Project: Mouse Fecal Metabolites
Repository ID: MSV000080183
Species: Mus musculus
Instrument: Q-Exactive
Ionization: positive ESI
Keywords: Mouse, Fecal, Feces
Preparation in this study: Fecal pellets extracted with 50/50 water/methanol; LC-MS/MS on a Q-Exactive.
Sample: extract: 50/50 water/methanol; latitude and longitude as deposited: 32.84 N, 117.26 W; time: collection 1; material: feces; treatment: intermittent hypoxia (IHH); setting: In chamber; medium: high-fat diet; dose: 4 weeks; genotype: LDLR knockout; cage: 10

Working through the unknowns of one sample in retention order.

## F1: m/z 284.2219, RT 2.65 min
m=69.0703;h=3 C5H9+
m=70.0654;h=6 C4H8N+
m=72.0809;h=3 C4H10N+
m=81.0700;h=4 C6H9+
m=84.0809;h=16 C5H10N+
m=86.0964;h=6 C5H12N+
m=93.0709;h=3 C7H9+
m=95.0854;h=3 C7H11+
m=121.0648;h=6 C8H9O+
m=168.1017;h=5 C9H14NO2+
m=191.1069;h=8
m=231.1385;h=3
m=239.1754;h=9
m=248.2006;h=5 C16H26NO+ (loss of 2 H2O)
m=249.1521;h=5
m=266.2106;h=14 C16H28NO2+ (loss of H2O)
m=267.1631;h=15
m=284.2215;h=100 C16H30NO3+ (precursor)
Which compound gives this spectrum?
Ion C16H30NO3+, likely [M+H]+ of C16H29NO3; structure open. Confidence 0.71.

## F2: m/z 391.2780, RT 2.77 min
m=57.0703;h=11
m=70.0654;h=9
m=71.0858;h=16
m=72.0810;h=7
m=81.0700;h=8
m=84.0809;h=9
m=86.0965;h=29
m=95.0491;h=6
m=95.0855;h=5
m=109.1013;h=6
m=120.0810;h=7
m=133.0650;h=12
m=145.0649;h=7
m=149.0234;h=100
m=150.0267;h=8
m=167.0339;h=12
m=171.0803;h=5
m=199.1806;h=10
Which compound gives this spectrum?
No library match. Formula: undetermined. Low-mass fragments fit 120.0810 C8H10N+, 109.1013 C8H13+, 95.0855 C7H11+, 86.0965 C5H12N+, 84.0809 C5H10N+, 81.0700 C6H9+, 72.0810 C4H10N+, 71.0858 C5H11+, 70.0654 C4H8N+, 57.0703 C4H9+.

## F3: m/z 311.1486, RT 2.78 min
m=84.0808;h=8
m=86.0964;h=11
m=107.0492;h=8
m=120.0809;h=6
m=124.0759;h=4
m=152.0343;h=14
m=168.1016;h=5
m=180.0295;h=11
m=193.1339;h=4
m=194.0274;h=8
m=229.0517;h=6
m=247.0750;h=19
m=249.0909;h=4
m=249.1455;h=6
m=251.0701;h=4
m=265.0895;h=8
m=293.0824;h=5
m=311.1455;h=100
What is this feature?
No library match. Formula: undetermined. Low-mass fragments fit 120.0809 C8H10N+, 86.0964 C5H12N+, 84.0808 C5H10N+.

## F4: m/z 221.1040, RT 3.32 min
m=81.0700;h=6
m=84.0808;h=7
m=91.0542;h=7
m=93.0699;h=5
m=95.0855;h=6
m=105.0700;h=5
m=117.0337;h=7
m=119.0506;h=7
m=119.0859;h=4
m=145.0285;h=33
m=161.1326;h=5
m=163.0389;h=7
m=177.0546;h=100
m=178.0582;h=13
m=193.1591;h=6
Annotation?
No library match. Formula: undetermined. Low-mass fragments fit 105.0700 C8H9+, 95.0855 C7H11+, 91.0542 C7H7+, 84.0808 C5H10N+, 81.0700 C6H9+.

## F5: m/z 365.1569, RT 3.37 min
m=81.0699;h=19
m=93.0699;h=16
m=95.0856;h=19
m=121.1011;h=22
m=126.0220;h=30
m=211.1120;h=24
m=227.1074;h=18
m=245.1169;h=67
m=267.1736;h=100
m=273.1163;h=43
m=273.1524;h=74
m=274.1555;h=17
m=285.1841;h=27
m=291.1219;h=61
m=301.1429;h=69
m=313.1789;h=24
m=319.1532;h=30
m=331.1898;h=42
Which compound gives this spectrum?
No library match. Formula: undetermined. Precursor loses CH2O2 to 319.1532, CH2O2 + H2O to 301.1429. Low-mass fragments fit 95.0856 C7H11+, 93.0699 C7H9+, 81.0699 C6H9+.

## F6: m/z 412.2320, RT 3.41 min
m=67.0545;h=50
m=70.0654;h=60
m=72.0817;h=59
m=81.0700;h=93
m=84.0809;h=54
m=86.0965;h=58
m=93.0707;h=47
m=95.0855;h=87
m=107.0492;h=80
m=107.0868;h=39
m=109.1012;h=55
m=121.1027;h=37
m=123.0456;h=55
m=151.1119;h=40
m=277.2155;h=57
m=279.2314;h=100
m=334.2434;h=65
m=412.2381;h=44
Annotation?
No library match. Formula: undetermined. Low-mass fragments fit 109.1012 C8H13+, 107.0868 C8H11+, 95.0855 C7H11+, 93.0707 C7H9+, 86.0965 C5H12N+, 84.0809 C5H10N+, 81.0700 C6H9+, 72.0817 C4H10N+, 70.0654 C4H8N+, 67.0545 C5H7+.

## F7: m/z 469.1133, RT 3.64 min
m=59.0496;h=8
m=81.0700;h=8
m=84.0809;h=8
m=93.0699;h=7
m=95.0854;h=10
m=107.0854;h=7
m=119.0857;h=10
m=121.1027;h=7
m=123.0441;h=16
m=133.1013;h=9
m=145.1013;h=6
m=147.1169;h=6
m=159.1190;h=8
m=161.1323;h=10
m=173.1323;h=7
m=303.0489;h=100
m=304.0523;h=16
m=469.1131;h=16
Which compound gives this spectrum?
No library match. Formula: undetermined. Low-mass fragments fit 161.1323 C12H17+, 147.1169 C11H15+, 145.1013 C11H13+, 133.1013 C10H13+, 119.0857 C9H11+, 107.0854 C8H11+, 95.0854 C7H11+, 93.0699 C7H9+, 84.0809 C5H10N+, 81.0700 C6H9+, 59.0496 C3H7O+.

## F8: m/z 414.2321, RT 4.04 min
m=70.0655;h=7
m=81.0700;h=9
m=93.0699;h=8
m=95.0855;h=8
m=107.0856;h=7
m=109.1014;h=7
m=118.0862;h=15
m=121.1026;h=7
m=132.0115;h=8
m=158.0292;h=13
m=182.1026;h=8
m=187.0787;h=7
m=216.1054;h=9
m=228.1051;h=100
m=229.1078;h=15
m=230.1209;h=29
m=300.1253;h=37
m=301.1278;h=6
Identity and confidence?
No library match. Tentative formulas, best first: C21H36NO5S+ (score 0.23, explains 95%). Low-mass fragments fit 118.0862 C5H12NO2+, 109.1014 C8H13+, 107.0856 C8H11+, 95.0855 C7H11+, 93.0699 C7H9+, 81.0700 C6H9+, 70.0655 C4H8N+.

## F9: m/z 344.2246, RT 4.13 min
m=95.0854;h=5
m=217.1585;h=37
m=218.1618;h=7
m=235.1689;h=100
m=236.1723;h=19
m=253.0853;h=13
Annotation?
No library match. Tentative formulas, best first: C18H34NO3S+ (score 0.21, explains 74%).

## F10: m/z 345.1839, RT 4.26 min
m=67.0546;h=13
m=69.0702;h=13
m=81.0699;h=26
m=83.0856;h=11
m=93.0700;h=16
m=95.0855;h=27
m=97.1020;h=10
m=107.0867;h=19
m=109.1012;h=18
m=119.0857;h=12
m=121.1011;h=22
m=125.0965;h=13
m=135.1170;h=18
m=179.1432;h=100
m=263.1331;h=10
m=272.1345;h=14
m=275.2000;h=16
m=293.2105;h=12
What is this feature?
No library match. Formula: undetermined. Low-mass fragments fit 135.1170 C10H15+, 119.0857 C9H11+, 109.1012 C8H13+, 107.0867 C8H11+, 97.1020 C7H13+, 95.0855 C7H11+, 93.0700 C7H9+, 83.0856 C6H11+, 81.0699 C6H9+, 69.0702 C5H9+, 67.0546 C5H7+.

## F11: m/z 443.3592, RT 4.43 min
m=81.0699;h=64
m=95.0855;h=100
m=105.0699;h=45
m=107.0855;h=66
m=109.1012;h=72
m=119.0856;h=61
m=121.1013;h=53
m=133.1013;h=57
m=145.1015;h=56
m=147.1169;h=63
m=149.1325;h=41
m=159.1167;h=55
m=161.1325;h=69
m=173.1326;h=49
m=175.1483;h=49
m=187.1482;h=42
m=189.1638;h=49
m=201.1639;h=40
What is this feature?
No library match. Tentative formulas, best first: C23H47N4O4+ (score 0.76, explains 100%); C28H47N2O2+ (score 0.09, explains 100%). Top candidate: [M+H]+ of C23H46N4O4. Under C23H47N4O4+: assigned ions: 201.1639 C15H21+, 189.1638 C14H21+, 187.1482 C14H19+, 175.1483 C13H19+, 173.1326 C13H17+, 161.1325 C12H17+, 159.1167 C12H15+, 149.1325 C11H17+, 147.1169 C11H15+, 145.1015 C11H13+, 133.1013 C10H13+, 119.0856 C9H11+, 109.1012 C8H13+, 107.0855 C8H11+, 105.0699 C8H9+, 95.0855 C7H11+, 81.0699 C6H9+.

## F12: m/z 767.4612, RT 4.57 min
m=95.0855;h=52 C7H11+
m=109.1012;h=50 C8H13+
m=121.1027;h=28
m=135.1169;h=29 C10H15+
m=141.0184;h=100 C6H5O4+
m=149.1326;h=28 C11H17+
m=161.1323;h=29 C12H17+
m=163.1479;h=29 C12H19+
m=175.1482;h=24 C13H19+
m=177.1639;h=29 C13H21+
m=189.1641;h=27 C14H21+
m=201.1640;h=22 C15H21+
m=203.1796;h=56 C15H23+
m=215.1795;h=23 C16H23+
m=217.1951;h=26 C16H25+
m=423.3619;h=69 C30H47O+
m=424.3654;h=26
m=441.3732;h=54 C30H49O2+
What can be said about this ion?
Likely Soyasaponin IV, CC1(C)CC(O)C2(C)CCC3(C)C(=CCC4C5(C)CCC(OC6OC(C(=O)O)C(O)C(O)C6OC6OCC(O)C(O)C6O)C(C)(CO)C5CCC43C)C2C1 or a close isomer (C41H66O13, [M+H]+). Confidence 0.81.
Candidates for C41H66O13 [M+H]+, with the chance of each: 30% Soyasaponin IV, CC1(C)CC(O)C2(C)CCC3(C)C(=CCC4C5(C)CCC(OC6OC(C(=O)O)C(O)C(O)C6OC6OCC(O)C(O)C6O)C(C)(CO)C5CCC43C)C2C1; 5% CC1(C)CC(O)C2(C)CCC3(C)C(=CCC4C5(C)CCC(OC6OC(C(=O)O)C(O)C(O)C6OC6OC(CO)C(O)C6O)C(C)(CO)C5CCC43C)C2C1; 65% other

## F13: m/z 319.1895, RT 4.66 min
m=69.0702;h=33 C5H9+
m=80.0496;h=12
m=81.0699;h=12 C6H9+
m=93.0707;h=8 C7H9+
m=95.0855;h=14 C7H11+
m=107.0855;h=14 C8H11+
m=109.1012;h=10 C8H13+
m=121.1012;h=10
m=123.1168;h=9 C9H15+
m=135.1168;h=9 C10H15+
m=137.0599;h=100 C8H9O2+
m=138.0635;h=9
m=153.0909;h=7 C9H13O2+
m=177.0546;h=23 C10H9O3+
m=195.0654;h=46 C10H11O4+
m=196.0686;h=7
m=251.1274;h=20 C14H19O4+ (loss of C5H8)
m=295.1698;h=9
Which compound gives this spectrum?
Best ion formula, uncertain: C19H27O4+. Confidence 0.76.

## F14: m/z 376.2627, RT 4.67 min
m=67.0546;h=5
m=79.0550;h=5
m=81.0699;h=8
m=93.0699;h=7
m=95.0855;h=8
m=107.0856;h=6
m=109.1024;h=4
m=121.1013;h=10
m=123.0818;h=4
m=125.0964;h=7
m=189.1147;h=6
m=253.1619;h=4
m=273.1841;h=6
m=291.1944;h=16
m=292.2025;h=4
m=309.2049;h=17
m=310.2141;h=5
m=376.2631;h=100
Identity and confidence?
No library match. Formula: undetermined. Low-mass fragments fit 123.0818 C8H11O+, 109.1024 C8H13+, 107.0856 C8H11+, 95.0855 C7H11+, 93.0699 C7H9+, 81.0699 C6H9+, 79.0550 C6H7+, 67.0546 C5H7+.

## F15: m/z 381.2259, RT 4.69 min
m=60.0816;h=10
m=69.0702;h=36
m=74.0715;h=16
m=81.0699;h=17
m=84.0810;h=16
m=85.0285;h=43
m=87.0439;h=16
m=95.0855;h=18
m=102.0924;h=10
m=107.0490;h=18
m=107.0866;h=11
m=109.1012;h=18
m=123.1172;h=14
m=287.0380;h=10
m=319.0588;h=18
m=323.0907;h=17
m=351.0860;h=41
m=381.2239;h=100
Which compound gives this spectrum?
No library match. Formula: undetermined. Low-mass fragments fit 123.1172 C9H15+, 109.1012 C8H13+, 107.0866 C8H11+, 102.0924 C5H12NO+, 95.0855 C7H11+, 87.0439 C4H7O2+, 85.0285 C4H5O2+, 84.0810 C5H10N+, 81.0699 C6H9+, 74.0715 C2H8N3+, 69.0702 C5H9+, 60.0816 C3H10N+.

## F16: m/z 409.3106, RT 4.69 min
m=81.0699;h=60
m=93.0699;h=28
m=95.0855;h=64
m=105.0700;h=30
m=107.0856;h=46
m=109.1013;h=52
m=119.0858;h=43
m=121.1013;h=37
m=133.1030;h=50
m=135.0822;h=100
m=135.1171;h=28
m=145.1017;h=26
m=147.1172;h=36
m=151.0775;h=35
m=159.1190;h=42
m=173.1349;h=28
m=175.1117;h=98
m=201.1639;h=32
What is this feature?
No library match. Formula: undetermined. Low-mass fragments fit 147.1172 C11H15+, 145.1017 C11H13+, 135.1171 C10H15+, 119.0858 C9H11+, 109.1013 C8H13+, 107.0856 C8H11+, 105.0700 C8H9+, 95.0855 C7H11+, 93.0699 C7H9+, 81.0699 C6H9+.

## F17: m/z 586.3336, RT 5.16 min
m=57.0704;h=15 C4H9+
m=67.0546;h=12 C5H7+
m=71.0858;h=15 C5H11+
m=75.0442;h=15 C3H7O2+
m=81.0701;h=16 C6H9+
m=95.0865;h=20 C7H11+
m=109.1013;h=13 C8H13+
m=121.1027;h=11
m=122.0601;h=38 C7H8NO+
m=140.0707;h=27 C7H10NO2+
m=158.0812;h=53 C7H12NO3+
m=176.0945;h=21
m=220.0404;h=14
m=242.2841;h=15 C16H36N+
m=313.2728;h=100 C19H37O3+
m=314.2758;h=25
m=514.2940;h=16 C26H45NO7P+ (loss of H8O4)
m=532.3148;h=11
What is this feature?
Best ion formula, uncertain: C26H53NO11P+. Confidence 0.72.

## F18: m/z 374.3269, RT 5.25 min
m=67.0545;h=55 C5H7+
m=69.0702;h=29 C5H9+
m=81.0700;h=100 C6H9+
m=83.0856;h=25 C6H11+
m=93.0699;h=27 C7H9+
m=95.0855;h=90 C7H11+
m=107.0856;h=27 C8H11+
m=109.1012;h=65 C8H13+
m=119.0855;h=29 C9H11+
m=121.1012;h=41
m=123.0441;h=35 C7H7O2+
m=123.1169;h=45 C9H15+
m=135.1169;h=34 C10H15+
m=147.1169;h=28 C11H15+
m=163.0754;h=43
m=261.2209;h=51 C18H29O+
m=279.2311;h=81 C18H31O2+ (loss of C3H13NO2)
m=297.2414;h=42 C18H33O3+ (loss of C3H11NO)
What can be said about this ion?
Ion C21H44NO4+, likely [M+NH4]+ of C21H40O4; structure open. Confidence 0.89.

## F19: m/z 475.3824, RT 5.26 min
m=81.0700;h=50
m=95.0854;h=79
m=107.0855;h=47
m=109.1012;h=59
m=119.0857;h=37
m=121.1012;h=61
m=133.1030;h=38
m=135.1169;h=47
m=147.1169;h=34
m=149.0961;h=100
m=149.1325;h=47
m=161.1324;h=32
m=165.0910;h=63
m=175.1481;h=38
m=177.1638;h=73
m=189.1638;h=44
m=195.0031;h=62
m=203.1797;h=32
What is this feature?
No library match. Formula: undetermined. Low-mass fragments fit 161.1324 C12H17+, 149.1325 C11H17+, 147.1169 C11H15+, 135.1169 C10H15+, 119.0857 C9H11+, 109.1012 C8H13+, 107.0855 C8H11+, 95.0854 C7H11+, 81.0700 C6H9+.

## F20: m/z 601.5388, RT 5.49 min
m=57.0703;h=30 C4H9+
m=67.0545;h=28 C5H7+
m=69.0701;h=31 C5H9+
m=71.0857;h=31 C5H11+
m=81.0700;h=70 C6H9+
m=83.0856;h=36 C6H11+
m=95.0854;h=76 C7H11+
m=97.1011;h=39 C7H13+
m=109.1012;h=53 C8H13+
m=121.1012;h=37
m=123.1168;h=34 C9H15+
m=135.1169;h=39 C10H15+
m=247.2416;h=40 C18H31+
m=261.2207;h=28 C18H29O+
m=265.2519;h=58 C18H33O+
m=279.2310;h=100 C18H31O2+
m=283.2624;h=49 C18H35O2+
m=297.2414;h=45 C18H33O3+
Which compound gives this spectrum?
Best ion formula, uncertain: C36H73O6+. Confidence 0.69.

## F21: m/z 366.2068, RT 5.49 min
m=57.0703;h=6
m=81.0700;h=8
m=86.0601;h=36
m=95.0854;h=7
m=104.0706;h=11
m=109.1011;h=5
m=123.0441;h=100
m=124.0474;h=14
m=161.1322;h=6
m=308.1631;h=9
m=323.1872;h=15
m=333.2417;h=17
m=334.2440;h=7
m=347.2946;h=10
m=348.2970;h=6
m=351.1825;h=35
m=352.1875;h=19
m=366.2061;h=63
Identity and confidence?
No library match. Tentative formulas, best first: C23H28NO3+ (score 0.58, explains 71%). Under C23H28NO3+: main product ions: 308.1631 C20H22NO2+, 161.1322 C12H17+, 123.0441 C7H7O2+, 109.1011 C8H13+, 104.0706 C4H10NO2+, 95.0854 C7H11+, 86.0601 C4H8NO+, 81.0700 C6H9+, 57.0703 C4H9+.

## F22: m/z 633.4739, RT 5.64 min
m=319.2237;h=12 C18H32NaO3+
m=335.2242;h=4 C20H31O4+
m=337.1963;h=5
m=337.2342;h=100 C18H34NaO4+
m=338.2378;h=21
m=633.4701;h=37 C36H66NaO7+ (precursor)
What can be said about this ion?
Ion C36H66NaO7+, likely [M+Na]+ of C36H66O7; structure open. Confidence 0.70.
Candidates for C36H66O7 [M+Na]+, with the chance of each: 6% CCCCCC=CCC(O)C(O)CCCCCCCC(=O)OC(CCCCCCCC(=O)O)C(O)CC=CCCCCC (in silico); 3% CCCCCC=CCC(O)C(O)CCCCCCCC(=O)OC(CC=CCCCCC)C(O)CCCCCCCC(=O)O (in silico); 3% CCCCCCC(O)CC=CCCCCCCC(O)C(=O)OC(CCCCCCC=CCC(O)CCCCCC)C(=O)O (in silico); 88% other

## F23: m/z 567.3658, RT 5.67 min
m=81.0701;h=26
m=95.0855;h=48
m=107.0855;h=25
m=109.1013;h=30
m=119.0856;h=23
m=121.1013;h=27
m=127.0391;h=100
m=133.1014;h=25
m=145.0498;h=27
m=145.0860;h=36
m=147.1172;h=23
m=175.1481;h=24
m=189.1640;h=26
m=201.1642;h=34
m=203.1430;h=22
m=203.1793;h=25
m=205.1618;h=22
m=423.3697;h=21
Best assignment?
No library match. Tentative formulas, best first: C35H51O6+ (score 0.33, explains 91%). Low-mass fragments fit 147.1172 C11H15+, 133.1014 C10H13+, 119.0856 C9H11+, 109.1013 C8H13+, 107.0855 C8H11+, 95.0855 C7H11+, 81.0701 C6H9+.

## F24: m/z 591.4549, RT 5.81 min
m=57.0706;h=3 C4H9+
m=59.0499;h=3 C3H7O+
m=67.0551;h=2 C5H7+
m=70.0661;h=2
m=71.0863;h=6 C5H11+
m=85.0762;h=15
m=87.0449;h=3 C4H7O2+
m=89.0597;h=13
m=100.1129;h=2
m=133.0877;h=8
m=135.1180;h=2 C10H15+
m=293.2080;h=22 C16H30NaO3+
m=301.1574;h=2
m=321.2395;h=13 C18H34NaO3+
m=322.2460;h=3
m=495.3972;h=6
m=533.2662;h=8
m=591.4594;h=100 C34H64NaO6+ (precursor)
What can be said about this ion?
Ion C34H64NaO6+, likely [M+Na]+ of C34H64O6; structure open. This ion alone may not settle the call. Confidence 0.74.

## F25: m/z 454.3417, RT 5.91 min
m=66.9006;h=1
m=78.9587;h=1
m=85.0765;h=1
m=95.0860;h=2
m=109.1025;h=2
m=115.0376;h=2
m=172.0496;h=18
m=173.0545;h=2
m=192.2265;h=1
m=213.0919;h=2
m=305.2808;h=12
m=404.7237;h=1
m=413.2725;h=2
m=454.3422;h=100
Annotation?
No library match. Tentative formulas, best first: C28H44N3O2+ (score 0.32, explains 67%). Low-mass fragments fit 109.1025 C8H13+, 95.0860 C7H11+, 85.0765 C4H9N2+.
